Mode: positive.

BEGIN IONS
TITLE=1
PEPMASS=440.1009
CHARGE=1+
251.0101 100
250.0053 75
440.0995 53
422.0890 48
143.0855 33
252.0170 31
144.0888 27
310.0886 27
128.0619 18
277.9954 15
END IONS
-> Precursor loses H2O to 422.0890. Low-mass fragments fit 143.0855 C11H11+. Eluted at 239 s.

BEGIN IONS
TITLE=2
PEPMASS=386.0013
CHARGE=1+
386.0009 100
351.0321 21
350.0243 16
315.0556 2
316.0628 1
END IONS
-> Likely formula C19H10Cl3N3 ([M+H]+, ion C19H11Cl3N3+). Estimated probability 0.81. Eluted at 239 s.
Structure candidates for C19H10Cl3N3 [M+H]+, most likely first: [C-]#[N+]c1c(Cl)ccc(-c2cc(Cl)cc3c2[nH]c2c(C)nccc23)c1Cl: 0.48; Cc1nccc2c1[nH]c1c(-c3ccc(Cl)c(C#N)c3Cl)cc(Cl)cc12: 0.14; none of these: 0.38
Assigned peaks: m/z 316.0628 C19H11ClN3+ (loss of Cl2); m/z 350.0243 C19H10Cl2N3+ (loss of HCl); m/z 351.0321 C19H11Cl2N3+•; m/z 386.0009 precursor

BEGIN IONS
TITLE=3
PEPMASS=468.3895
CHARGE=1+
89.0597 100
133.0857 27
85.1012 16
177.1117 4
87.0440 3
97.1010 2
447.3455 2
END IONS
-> Likely formula C24H50O7 ([M+NH4]+, ion C24H54NO7+). Class: Organooxygen compounds. Estimated probability 0.85. Eluted at 239 s.
Structure candidates for C24H50O7 [M+NH4]+, most likely first: Hexaethylene glycol monododecyl ether, CCCCCCCCCCCCOCCOCCOCCOCCOCCOCCO: 0.09; CCCCCCCCCCC(C)OCCOCCOCCOCCOCCOCCO (in silico): 0.05; CCCCCCCC(CCCC)OCCOCCOCCOCCOCCOCCO: 0.04; none of these: 0.82
Assigned peaks: m/z 85.1012 C6H13+

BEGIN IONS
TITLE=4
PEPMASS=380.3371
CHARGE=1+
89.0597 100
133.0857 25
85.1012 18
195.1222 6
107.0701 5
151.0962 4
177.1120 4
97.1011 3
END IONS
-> Likely 3,6,9,12-Tetraoxatetracosan-1-ol, CCCCCCCCCCCCOCCOCCOCCOCCO or a close isomer (C20H42O5, [M+NH4]+). Estimated probability 0.79. Eluted at 241 s.
Structure candidates for C20H42O5 [M+NH4]+, most likely first: 3,6,9,12-Tetraoxatetracosan-1-ol, CCCCCCCCCCCCOCCOCCOCCOCCO: 0.79; 2-[2-[2-[2-(5-methylundecoxy)ethoxy]ethoxy]ethoxy]ethanol, CCCCCCC(C)CCCCOCCOCCOCCOCCO: 0.05; none of these: 0.16
Assigned peaks: m/z 85.1012 C6H13+; m/z 107.0701 C4H11O3+; m/z 151.0962 C6H15O4+; m/z 195.1222 C8H19O5+

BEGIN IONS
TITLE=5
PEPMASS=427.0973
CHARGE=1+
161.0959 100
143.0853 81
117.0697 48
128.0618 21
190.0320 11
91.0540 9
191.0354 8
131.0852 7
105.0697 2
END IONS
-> Low-mass fragments fit 143.0853 C11H11+, 131.0852 C10H11+, 117.0697 C9H9+, 91.0540 C7H7+. Candidate ion formulas, none certain: C26H16FO5+ 0.22. Eluted at 241 s.

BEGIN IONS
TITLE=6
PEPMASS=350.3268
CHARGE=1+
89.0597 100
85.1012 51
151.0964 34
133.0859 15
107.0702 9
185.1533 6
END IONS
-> [M+NH4]+ of C19H40O4; a weak lead is 2-[2-(2-tridecoxyethoxy)ethoxy]ethanol, CCCCCCCCCCCCCOCCOCCOCCO or something close to it. Estimated probability 0.56. Eluted at 242 s.
Structure candidates for C19H40O4 [M+NH4]+, most likely first: 2-[2-(2-tridecoxyethoxy)ethoxy]ethanol, CCCCCCCCCCCCCOCCOCCOCCO: 0.56; none of these: 0.44
Assigned peaks: m/z 85.1012 C6H13+; m/z 107.0702 C4H11O3+; m/z 151.0964 C6H15O4+; m/z 185.1533 C11H21O2+

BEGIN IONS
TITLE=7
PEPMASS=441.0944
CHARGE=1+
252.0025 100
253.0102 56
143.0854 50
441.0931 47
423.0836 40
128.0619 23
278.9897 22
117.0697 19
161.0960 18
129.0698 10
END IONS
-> Precursor loses H2O to 423.0836. Low-mass fragments fit 143.0854 C11H11+, 129.0698 C10H9+, 117.0697 C9H9+. Eluted at 240 s.

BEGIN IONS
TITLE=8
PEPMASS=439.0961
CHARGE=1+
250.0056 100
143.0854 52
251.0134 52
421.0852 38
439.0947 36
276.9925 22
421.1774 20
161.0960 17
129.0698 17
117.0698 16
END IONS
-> Precursor loses H2O to 421.0852. Low-mass fragments fit 143.0854 C11H11+, 129.0698 C10H9+, 117.0698 C9H9+. Candidate ion formulas, none certain: C18H19N2O11+ 0.37; C24H21Cl2N2O2+ 0.18. Eluted at 240 s.

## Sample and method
Species: Pseudomonas
Mass spectrometer: Q Exactive
Preparation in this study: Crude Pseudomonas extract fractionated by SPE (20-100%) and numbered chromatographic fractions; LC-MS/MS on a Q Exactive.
Fraction: 21
Method: collision energy 40
Study: Fractions Pseudomonas
MassIVE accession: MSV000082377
